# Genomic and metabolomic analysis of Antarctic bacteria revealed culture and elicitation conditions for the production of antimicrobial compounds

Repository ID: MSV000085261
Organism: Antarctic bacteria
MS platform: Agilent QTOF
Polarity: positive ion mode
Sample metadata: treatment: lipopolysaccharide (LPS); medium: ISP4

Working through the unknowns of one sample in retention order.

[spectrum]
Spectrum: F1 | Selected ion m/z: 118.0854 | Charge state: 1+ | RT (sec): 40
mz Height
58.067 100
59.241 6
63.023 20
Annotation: The ion is C5H12NO2+. This scan alone may not settle the call. Some main peaks are unassigned, so the spectrum may be mixed.

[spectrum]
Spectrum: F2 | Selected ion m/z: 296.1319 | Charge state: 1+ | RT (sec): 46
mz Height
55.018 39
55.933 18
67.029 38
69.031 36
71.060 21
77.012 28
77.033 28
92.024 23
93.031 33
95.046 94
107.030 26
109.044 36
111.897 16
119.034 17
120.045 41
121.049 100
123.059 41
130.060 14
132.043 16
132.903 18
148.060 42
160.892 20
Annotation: [M+H]+ of C12H17N5O4, probably N6,N6-Dimethyladenosine, CN(C)c1ncnc2c1ncn2C1OC(CO)C(O)C1O. This scan alone may not settle the call. Confidence 0.73.
Assigned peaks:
55.018: C3H3O+
67.029: C3H3N2+
71.060: C3H7N2+
77.012: C4HN2+
92.024: C4H2N3+
120.045: C7H6NO+
130.060: C4H8N3O2+
Chance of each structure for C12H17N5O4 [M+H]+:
N6,N6-Dimethyladenosine, CN(C)c1ncnc2c1ncn2C1OC(CO)C(O)C1O: 0.73
none of these: 0.27

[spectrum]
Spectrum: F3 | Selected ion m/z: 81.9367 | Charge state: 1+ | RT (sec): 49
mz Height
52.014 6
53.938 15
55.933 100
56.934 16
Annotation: Likely inorganic or metal-containing ion. Confidence 0.80.
